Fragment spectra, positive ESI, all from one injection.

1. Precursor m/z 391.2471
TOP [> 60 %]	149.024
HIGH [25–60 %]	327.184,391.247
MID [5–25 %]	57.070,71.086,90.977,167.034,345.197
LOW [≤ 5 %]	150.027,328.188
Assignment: By mass alone: 71.086 C5H11+, 57.070 C4H9+. Elutes at 385 s.

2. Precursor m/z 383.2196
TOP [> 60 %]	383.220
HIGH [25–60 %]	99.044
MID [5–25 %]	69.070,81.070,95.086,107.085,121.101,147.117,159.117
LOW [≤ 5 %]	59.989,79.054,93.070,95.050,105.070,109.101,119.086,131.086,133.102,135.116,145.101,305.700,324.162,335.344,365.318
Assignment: By mass alone: 159.117 C12H15+, 147.117 C11H15+, 145.101 C11H13+, 135.116 C10H15+, 133.102 C10H13+, 131.086 C10H11+, 121.101 C9H13+, 119.086 C9H11+, 109.101 C8H13+, 107.085 C8H11+, 105.070 C8H9+, 99.044 C5H7O2+, 95.086 C7H11+, 95.050 C6H7O+, 93.070 C7H9+, 81.070 C6H9+, 79.054 C6H7+, 69.070 C5H9+. Ranked ion formulas (unconfirmed): C17H36O7P+ (87% of fragment height). Elutes at 361 s.

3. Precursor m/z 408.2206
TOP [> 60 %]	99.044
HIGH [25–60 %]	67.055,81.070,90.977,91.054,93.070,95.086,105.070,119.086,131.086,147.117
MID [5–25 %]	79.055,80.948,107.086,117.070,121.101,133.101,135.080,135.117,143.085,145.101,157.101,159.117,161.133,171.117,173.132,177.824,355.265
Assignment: Ranked ion formulas (unconfirmed): C22H34NO4S+ (86% of fragment height). If right, neutral C22H33NO4S, [M+H]+. If C22H34NO4S+: main product ions: 173.132 C13H17+, 171.117 C13H15+, 161.133 C12H17+, 159.117 C12H15+, 157.101 C12H13+, 147.117 C11H15+, 145.101 C11H13+, 143.085 C11H11+, 135.117 C10H15+, 135.080 C9H11O+, 133.101 C10H13+, 131.086 C10H11+, 121.101 C9H13+, 119.086 C9H11+, 117.070 C9H9+, 107.086 C8H11+, 105.070 C8H9+, 99.044 C5H7O2+, 95.086 C7H11+, 93.070 C7H9+, 91.054 C7H7+, 81.070 C6H9+, 79.055 C6H7+, 67.055 C5H7+. Elutes at 363 s.

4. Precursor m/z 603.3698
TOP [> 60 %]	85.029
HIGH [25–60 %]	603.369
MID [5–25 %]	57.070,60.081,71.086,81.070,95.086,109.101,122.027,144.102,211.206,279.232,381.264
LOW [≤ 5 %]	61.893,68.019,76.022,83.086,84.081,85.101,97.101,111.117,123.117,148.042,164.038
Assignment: By mass alone: 144.102 C7H14NO2+, 109.101 C8H13+, 95.086 C7H11+, 85.029 C4H5O2+, 81.070 C6H9+, 71.086 C5H11+, 60.081 C3H10N+, 57.070 C4H9+. Possible markers: 85.029 (the acylcarnitine marker). Elutes at 352 s.

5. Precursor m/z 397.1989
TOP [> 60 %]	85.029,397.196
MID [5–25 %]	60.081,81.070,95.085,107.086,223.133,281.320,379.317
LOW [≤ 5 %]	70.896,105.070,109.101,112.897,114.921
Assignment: By mass alone: 109.101 C8H13+, 107.086 C8H11+, 105.070 C8H9+, 95.085 C7H11+, 85.029 C4H5O2+, 81.070 C6H9+, 60.081 C3H10N+. Possible markers: 85.029 (the acylcarnitine marker). Elutes at 363 s.

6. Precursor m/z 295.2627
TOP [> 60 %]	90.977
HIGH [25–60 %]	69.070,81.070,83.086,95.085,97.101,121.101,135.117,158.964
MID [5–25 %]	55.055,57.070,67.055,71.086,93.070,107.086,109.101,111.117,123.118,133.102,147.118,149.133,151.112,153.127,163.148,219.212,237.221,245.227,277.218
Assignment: Ion formula C19H35O2+; adduct and structure open. Class: Fatty Acyls. Elutes at 378 s.
Peaks:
55.055: C4H7+
57.070: C4H9+
67.055: C5H7+
69.070: C5H9+
71.086: C5H11+
81.070: C6H9+
83.086: C6H11+
93.070: C7H9+
95.085: C7H11+
97.101: C7H13+
107.086: C8H11+
109.101: C8H13+
111.117: C8H15+
121.101: C9H13+
123.118: C9H15+
133.102: C10H13+
135.117: C10H15+
147.118: C11H15+
149.133: C11H17+
151.112: C10H15O+
153.127: C10H17O+
163.148: C12H19+
219.212: C16H27+
237.221: C16H29O+
245.227: C18H29+

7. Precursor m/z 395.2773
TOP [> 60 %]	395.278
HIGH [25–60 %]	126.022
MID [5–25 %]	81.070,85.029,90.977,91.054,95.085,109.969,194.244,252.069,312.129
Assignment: By mass alone: 95.085 C7H11+, 91.054 C7H7+, 85.029 C4H5O2+, 81.070 C6H9+. Possible markers: 91.054 (benzyl or tropylium). Elutes at 367 s.

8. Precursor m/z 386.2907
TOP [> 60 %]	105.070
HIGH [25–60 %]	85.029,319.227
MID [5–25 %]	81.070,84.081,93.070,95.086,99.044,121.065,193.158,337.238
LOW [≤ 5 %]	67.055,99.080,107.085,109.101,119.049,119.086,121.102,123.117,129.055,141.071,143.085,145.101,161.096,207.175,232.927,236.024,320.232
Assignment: Ion formula probably C21H40NO5+. Elutes at 369 s.
Peaks:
81.070: C6H9+
85.029: C4H5O2+
93.070: C7H9+
95.086: C7H11+
99.044: C5H7O2+
99.080: C6H11O+
105.070: C8H9+
109.101: C8H13+
119.049: C8H7O+
119.086: C9H11+
121.065: C8H9O+
121.102: C9H13+
123.117: C9H15+
129.055: C6H9O3+
143.085: C11H11+
145.101: C11H13+
161.096: C11H13O+
193.158: C13H21O+
207.175: C14H23O+
319.227: C20H31O3+
337.238: C20H33O4+
